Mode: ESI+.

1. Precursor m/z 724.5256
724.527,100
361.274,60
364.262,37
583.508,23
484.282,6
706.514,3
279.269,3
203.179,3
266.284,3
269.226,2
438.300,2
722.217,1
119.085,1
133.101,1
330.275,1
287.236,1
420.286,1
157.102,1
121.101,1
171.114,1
Mass differences fit C2H8NO4P to 583.508. Peaks explained: 583.508 C39H67O3+, 484.282 C25H43NO6P+, 361.274 C23H37O3+. A weak lead: PE O-36:5, C41H74NO7P, [M+H]+. Estimated probability 0.59. RT = 6.7 min

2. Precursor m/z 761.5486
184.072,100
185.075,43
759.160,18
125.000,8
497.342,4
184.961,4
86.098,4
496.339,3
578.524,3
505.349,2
Best ion formula, uncertain: C41H79NO9P+. RT = 6.7 min

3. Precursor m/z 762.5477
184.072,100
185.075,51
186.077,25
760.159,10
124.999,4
Main product ions: 184.072 C5H15NO4P+, 124.999 C2H6O4P+. Best ion formula, uncertain: C44H77NO7P+. Likely class: Glycerophospholipids. Estimated probability 0.78. RT = 6.7 min

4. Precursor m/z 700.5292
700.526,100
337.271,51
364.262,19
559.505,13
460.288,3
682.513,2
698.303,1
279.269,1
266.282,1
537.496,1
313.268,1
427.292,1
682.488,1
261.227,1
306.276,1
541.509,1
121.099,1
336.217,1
Assigned ions: 682.513 C39H73NO6P+, 559.505 C37H67O3+, 337.271 C21H37O3+. A weak lead: PE O-34:3, C39H74NO7P, [M+H]+. Estimated probability 0.58. RT = 6.8 min

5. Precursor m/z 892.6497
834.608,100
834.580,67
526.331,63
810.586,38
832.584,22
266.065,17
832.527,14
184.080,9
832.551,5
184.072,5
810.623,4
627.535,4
Best ion formula, uncertain: C48H94NO11S+. This scan alone may not settle the call. Estimated probability 0.66. RT = 6.8 min

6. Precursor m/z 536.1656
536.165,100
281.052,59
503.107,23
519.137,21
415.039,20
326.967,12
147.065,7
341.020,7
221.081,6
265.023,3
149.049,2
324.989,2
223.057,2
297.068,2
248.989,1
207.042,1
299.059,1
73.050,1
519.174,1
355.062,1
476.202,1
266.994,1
Reads as siloxane background ion. Estimated probability 0.95. RT = 7.0 min

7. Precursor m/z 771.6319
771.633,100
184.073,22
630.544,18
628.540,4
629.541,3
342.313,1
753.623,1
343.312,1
Fragment formulas: 628.540 C37H75NO4P+, 184.073 C5H15NO4P+. A weak lead: SM 39:2;O2, C44H87N2O6P, [M+H]+. Estimated probability 0.56. RT = 7.0 min

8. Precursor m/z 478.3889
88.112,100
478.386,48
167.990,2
Best ion formula, uncertain: C29H52NO4+. Estimated probability 0.57. RT = 7.0 min

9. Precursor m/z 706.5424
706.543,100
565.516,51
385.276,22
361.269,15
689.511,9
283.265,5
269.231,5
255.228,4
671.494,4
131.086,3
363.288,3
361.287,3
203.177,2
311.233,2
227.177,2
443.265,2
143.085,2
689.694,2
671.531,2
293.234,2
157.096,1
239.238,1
Best ion formula, uncertain: C38H77NO8P+. This scan alone may not settle the call. Estimated probability 0.55. RT = 7.1 min

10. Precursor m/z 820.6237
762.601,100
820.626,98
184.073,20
Best ion formula, uncertain: C48H87NO7P+. This scan alone may not settle the call. RT = 7.2 min

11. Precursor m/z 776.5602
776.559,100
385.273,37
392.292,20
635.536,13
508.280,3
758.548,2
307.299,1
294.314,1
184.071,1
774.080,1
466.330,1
Fragments: 758.548 C45H77NO6P+, 508.280 C27H43NO6P+. A weak lead: PE O-40:7, C45H78NO7P, [M+H]+. Estimated probability 0.51. RT = 7.3 min

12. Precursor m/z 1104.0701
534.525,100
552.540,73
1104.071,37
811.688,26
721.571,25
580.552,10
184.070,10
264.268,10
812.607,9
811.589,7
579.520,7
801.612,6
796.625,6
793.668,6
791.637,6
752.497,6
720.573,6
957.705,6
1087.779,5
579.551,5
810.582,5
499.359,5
Best ion formula, uncertain: C70H139N2O6+. This scan alone may not settle the call. RT = 7.3 min

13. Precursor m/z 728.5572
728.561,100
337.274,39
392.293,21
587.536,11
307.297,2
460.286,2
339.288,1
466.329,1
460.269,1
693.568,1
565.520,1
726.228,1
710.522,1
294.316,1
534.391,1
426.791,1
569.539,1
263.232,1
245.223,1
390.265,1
Mass differences fit C2H8NO4P to 587.536. Assigned ions: 587.536 C39H71O3+, 337.274 C21H37O3+, 307.297 C21H39O+. A weak lead: PE O-36:3, C41H78NO7P, [M+H]+. Estimated probability 0.52. RT = 7.4 min

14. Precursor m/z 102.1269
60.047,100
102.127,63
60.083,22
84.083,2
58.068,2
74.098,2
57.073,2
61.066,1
Best ion formula, uncertain: C6H16N+. RT = 7.4 min

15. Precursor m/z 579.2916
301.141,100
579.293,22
Best ion formula, uncertain: C32H44NaO8+. This scan alone may not settle the call. Estimated probability 0.70. RT = 7.4 min

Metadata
Organism: Mus musculus
Time: 16 weeks of age
Material: plasma
Treatment: high-fat diet plus streptozotocin
Strain: C57BL/6
Dataset: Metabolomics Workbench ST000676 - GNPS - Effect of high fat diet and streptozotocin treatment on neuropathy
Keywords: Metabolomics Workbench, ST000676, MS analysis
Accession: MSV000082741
